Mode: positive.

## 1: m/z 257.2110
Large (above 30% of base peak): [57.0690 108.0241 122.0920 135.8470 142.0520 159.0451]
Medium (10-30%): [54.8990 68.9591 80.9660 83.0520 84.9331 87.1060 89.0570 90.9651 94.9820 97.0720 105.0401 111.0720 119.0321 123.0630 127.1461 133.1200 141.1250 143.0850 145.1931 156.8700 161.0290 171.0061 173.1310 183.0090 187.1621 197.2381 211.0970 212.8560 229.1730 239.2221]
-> Not annotated. Retention 226 s.

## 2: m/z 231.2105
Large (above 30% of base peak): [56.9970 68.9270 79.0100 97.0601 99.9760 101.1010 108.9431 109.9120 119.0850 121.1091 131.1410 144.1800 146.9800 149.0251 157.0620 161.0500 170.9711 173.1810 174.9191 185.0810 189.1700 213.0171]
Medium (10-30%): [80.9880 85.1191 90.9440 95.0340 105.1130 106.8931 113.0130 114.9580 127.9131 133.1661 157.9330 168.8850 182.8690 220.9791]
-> Unassigned. Retention 226 s.

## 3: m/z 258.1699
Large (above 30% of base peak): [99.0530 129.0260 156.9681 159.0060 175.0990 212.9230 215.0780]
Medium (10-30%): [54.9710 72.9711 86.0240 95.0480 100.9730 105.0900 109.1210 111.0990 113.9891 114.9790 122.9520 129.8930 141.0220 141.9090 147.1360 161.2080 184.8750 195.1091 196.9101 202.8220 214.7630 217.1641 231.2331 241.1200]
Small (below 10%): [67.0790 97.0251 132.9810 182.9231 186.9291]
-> No confident match or formula. Retention 226 s.

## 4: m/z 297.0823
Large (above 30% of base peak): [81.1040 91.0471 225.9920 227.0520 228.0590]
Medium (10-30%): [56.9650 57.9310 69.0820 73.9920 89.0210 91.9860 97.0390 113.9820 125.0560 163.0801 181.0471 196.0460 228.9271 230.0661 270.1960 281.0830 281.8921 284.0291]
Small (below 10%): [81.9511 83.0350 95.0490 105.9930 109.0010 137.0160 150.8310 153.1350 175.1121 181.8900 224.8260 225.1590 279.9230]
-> Unknown. Retention 226 s.

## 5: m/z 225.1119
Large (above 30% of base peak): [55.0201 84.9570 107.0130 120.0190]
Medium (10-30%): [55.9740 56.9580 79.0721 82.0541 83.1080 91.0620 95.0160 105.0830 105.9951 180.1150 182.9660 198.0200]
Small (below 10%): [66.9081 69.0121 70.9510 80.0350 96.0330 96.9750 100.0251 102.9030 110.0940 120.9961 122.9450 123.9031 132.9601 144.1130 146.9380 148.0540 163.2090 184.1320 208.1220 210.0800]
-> Composition C12H17O4+; not identified further. This scan alone may not settle the call. Some main peaks are unassigned, so the spectrum may be mixed. Retention 227 s.

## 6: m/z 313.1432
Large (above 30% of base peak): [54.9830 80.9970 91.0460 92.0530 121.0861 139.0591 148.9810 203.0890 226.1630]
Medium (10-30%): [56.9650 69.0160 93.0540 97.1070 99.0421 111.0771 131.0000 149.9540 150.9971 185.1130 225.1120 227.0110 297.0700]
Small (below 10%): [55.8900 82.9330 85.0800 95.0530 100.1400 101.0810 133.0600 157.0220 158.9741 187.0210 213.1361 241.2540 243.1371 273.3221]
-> No annotation. Retention 227 s.

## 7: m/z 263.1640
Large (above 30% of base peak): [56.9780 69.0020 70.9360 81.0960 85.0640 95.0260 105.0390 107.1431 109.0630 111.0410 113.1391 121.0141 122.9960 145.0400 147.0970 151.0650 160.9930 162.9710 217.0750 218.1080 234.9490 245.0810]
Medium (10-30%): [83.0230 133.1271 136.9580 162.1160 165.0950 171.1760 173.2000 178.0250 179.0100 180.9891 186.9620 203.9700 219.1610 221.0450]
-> Tentative composition C16H23O3+. Some main peaks are unassigned, so the spectrum may be mixed. Retention 227 s.

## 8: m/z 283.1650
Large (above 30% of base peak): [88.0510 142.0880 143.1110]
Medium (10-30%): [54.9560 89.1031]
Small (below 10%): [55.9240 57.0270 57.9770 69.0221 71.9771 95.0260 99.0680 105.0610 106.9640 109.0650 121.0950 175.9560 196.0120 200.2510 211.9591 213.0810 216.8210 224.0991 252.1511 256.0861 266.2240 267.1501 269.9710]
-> Tentative composition C14H23N2O4+. This scan alone may not settle the call. Some main peaks are unassigned, so the spectrum may be mixed. Retention 227 s.

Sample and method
Sample origin: Homo sapiens
MS platform: Orbitrap Eclipse
Sample: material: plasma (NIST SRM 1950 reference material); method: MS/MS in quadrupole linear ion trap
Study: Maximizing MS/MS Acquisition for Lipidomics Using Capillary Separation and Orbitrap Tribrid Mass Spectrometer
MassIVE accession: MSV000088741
